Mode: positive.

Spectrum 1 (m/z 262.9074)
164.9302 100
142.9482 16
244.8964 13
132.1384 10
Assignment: Reads as inorganic or metal-containing ion. (p = 0.80).

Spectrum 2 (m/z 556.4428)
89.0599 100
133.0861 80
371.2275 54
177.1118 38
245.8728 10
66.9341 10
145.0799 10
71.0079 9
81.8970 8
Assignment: [M+NH4]+ of C28H58O9; probably Octaethylene glycol monododecyl ether, CCCCCCCCCCCCOCCOCCOCCOCCOCCOCCOCCOCCO or a near isomer. (p = 0.74).
Chance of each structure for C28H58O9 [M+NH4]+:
  Octaethylene glycol monododecyl ether, CCCCCCCCCCCCOCCOCCOCCOCCOCCOCCOCCOCCO: 0.74
  other: 0.26
Assigned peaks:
  371.2275: C16H35O9+
  177.1118: C8H17O4+
  133.0861: C6H13O3+
  89.0599: C4H9O2+

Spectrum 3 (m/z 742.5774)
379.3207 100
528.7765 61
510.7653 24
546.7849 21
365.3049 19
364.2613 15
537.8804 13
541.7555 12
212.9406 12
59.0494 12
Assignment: Best ion formula, uncertain: C42H81NO7P+.
Assigned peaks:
  379.3207: C24H43O3+
  365.3049: C23H41O3+
  364.2613: C18H39NO4P+
  59.0494: C3H7O+

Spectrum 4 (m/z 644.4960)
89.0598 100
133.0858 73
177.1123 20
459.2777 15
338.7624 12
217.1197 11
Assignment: Likely formula C32H66O11 ([M+NH4]+, ion C32H70NO11+). Class: Organooxygen compounds. (p = 0.88).
Chance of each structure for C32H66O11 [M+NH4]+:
  CCCCCCCCCCCCOCCOCCOCCOCCOCCOCCOCCOCCOCCOCCO: 0.37
  CC(C)CC(C)CC(CC(C)C)OCCOCCOCCOCCOCCOCCOCCOCCOCCOCCO: 0.06
  CCCCCCCCCCC(C)OCCOCCOCCOCCOCCOCCOCCOCCOCCOCCO (in silico): 0.04
  other: 0.53
Assigned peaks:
  177.1123: C8H17O4+
  133.0858: C6H13O3+
  89.0598: C4H9O2+

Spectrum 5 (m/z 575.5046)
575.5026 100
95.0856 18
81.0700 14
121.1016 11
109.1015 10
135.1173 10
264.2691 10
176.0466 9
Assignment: Best ion formula, uncertain: C37H67O4+.
Assigned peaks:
  575.5026: precursor
  135.1173: C10H15+
  121.1016: C9H13+
  109.1015: C8H13+
  95.0856: C7H11+
  81.0700: C6H9+

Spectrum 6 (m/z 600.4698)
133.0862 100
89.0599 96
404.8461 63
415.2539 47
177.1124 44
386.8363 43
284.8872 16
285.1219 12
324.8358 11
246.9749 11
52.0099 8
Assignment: [M+NH4]+ of C30H62O10; probably Polidocanol, CCCCCCCCCCCCOCCOCCOCCOCCOCCOCCOCCOCCOCCO or a near isomer. Class: Organooxygen compounds. (p = 0.88).
Chance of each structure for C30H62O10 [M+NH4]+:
  Polidocanol, CCCCCCCCCCCCOCCOCCOCCOCCOCCOCCOCCOCCOCCO: 0.88
  other: 0.12
Assigned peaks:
  415.2539: C18H39O10+
  177.1124: C8H17O4+
  133.0862: C6H13O3+
  89.0599: C4H9O2+

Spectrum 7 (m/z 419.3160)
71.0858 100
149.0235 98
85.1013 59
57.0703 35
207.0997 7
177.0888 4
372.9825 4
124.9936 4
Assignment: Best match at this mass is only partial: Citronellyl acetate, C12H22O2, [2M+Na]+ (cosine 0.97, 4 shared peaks). Tentative formulas, best first: C26H43O4+, score 0.89. Assuming C26H43O4+: peaks explained: 149.0235 C8H5O3+, 85.1013 C6H13+, 71.0858 C5H11+, 57.0703 C4H9+.

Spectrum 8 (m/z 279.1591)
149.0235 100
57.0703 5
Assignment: Likely formula C16H22O4 ([M+H]+, ion C16H23O4+). Class: Benzene and substituted derivatives. (p = 0.81).
Chance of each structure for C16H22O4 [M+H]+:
  Dibutyl phthalate, CCCCOC(=O)c1ccccc1C(=O)OCCCC: 0.48
  Octyl hydrogen phthalate, CCCCCCCCOC(=O)c1ccccc1C(=O)O: 0.08
  Diisobutyl phthalate, CC(C)COC(=O)c1ccccc1C(=O)OCC(C)C: 0.06
  Butyl isobutyl phthalate, CCCCOC(=O)c1ccccc1C(=O)OCC(C)C: 0.05
  other: 0.33
Assigned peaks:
  149.0235: C8H5O3+
  57.0703: C4H9+

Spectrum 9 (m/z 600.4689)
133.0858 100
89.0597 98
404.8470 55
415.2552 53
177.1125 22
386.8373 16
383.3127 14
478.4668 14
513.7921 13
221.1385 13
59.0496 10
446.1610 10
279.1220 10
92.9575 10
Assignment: [M+NH4]+ of C30H62O10; probably Polidocanol, CCCCCCCCCCCCOCCOCCOCCOCCOCCOCCOCCOCCOCCO or a near isomer. Class: Organooxygen compounds. (p = 0.85).
Chance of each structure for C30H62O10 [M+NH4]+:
  Polidocanol, CCCCCCCCCCCCOCCOCCOCCOCCOCCOCCOCCOCCOCCO: 0.85
  other: 0.15
Assigned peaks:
  415.2552: C18H39O10+
  221.1385: C10H21O5+
  177.1125: C8H17O4+
  133.0858: C6H13O3+
  89.0597: C4H9O2+
  59.0496: C3H7O+

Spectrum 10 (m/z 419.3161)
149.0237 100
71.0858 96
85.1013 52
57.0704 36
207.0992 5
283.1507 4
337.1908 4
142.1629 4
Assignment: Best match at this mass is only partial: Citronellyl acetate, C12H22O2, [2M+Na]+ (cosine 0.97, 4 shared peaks). Tentative formulas, best first: C26H43O4+, score 0.90. Top candidate: [M+H]+ of C26H42O4. Assuming C26H43O4+: fragments: 149.0237 C8H5O3+, 85.1013 C6H13+, 71.0858 C5H11+, 57.0704 C4H9+.

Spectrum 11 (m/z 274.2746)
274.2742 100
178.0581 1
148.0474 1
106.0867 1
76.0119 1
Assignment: The ion is C16H36NO2+.

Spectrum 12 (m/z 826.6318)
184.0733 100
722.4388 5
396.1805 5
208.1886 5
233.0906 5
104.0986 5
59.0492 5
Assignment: Best ion formula, uncertain: C47H89NO8P+. (p = 0.81).
Assigned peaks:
  184.0733: C5H15NO4P+
  59.0492: C3H7O+

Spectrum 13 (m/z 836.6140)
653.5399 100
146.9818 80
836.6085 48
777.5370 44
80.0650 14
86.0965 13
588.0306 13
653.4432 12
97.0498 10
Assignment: Likely formula C46H88NO8P ([M+Na]+, ion C46H88NNaO8P+). Class: Glycerophospholipids. (p = 0.89).
Assigned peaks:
  836.6085: precursor
  146.9818: C2H5NaO4P+
  86.0965: C5H12N+

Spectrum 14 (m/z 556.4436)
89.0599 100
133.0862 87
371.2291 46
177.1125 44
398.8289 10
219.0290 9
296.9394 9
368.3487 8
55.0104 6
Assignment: [M+NH4]+ of C28H58O9; probably Octaethylene glycol monododecyl ether, CCCCCCCCCCCCOCCOCCOCCOCCOCCOCCOCCOCCO or a near isomer. Class: Organooxygen compounds. (p = 0.74).
Chance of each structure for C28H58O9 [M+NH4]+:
  Octaethylene glycol monododecyl ether, CCCCCCCCCCCCOCCOCCOCCOCCOCCOCCOCCOCCO: 0.74
  other: 0.26
Assigned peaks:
  371.2291: C16H35O9+
  177.1125: C8H17O4+
  133.0862: C6H13O3+
  89.0599: C4H9O2+

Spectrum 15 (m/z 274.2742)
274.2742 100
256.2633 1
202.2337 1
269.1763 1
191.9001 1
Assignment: The ion is C16H36NO2+.

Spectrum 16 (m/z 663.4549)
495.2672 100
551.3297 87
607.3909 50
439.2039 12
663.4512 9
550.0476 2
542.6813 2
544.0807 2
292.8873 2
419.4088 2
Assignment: Likely Tris(2,4-di-tert-butylphenyl)phosphate, CC(C)(C)c1ccc(OP(=O)(Oc2ccc(C(C)(C)C)cc2C(C)(C)C)Oc2ccc(C(C)(C)C)cc2C(C)(C)C)c(C(C)(C)C)c1 (C42H63O4P, [M+H]+). Class: Organic phosphoric acids and derivatives. (p = 0.80).
Chance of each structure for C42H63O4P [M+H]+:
  Tris(2,4-di-tert-butylphenyl)phosphate, CC(C)(C)c1ccc(OP(=O)(Oc2ccc(C(C)(C)C)cc2C(C)(C)C)Oc2ccc(C(C)(C)C)cc2C(C)(C)C)c(C(C)(C)C)c1: 0.80
  tris(3,5-ditert-butylphenyl) phosphate, CC(C)(C)c1cc(OP(=O)(Oc2cc(C(C)(C)C)cc(C(C)(C)C)c2)Oc2cc(C(C)(C)C)cc(C(C)(C)C)c2)cc(C(C)(C)C)c1: 0.04
  other: 0.16
Assigned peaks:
  663.4512: precursor
  607.3909: C38H56O4P+ (C4H8 lost)
  551.3297: C34H48O4P+
  495.2672: C30H40O4P+
  439.2039: C26H32O4P+

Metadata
Sample origin: Homo sapiens
Mass spectrometer: Thermo Q Exactive Orbitrap
Preparation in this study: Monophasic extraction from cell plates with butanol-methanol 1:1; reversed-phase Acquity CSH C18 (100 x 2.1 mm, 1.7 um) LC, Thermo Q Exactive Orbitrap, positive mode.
This injection: genotype: wild type control; strain: 22Rv1; extract: butanol-methanol 1:1; material: prostate cancer cells; chromatography: Reversed phase; Acquity CSH C18 (100 x 2.1mm, 1.7um)
Data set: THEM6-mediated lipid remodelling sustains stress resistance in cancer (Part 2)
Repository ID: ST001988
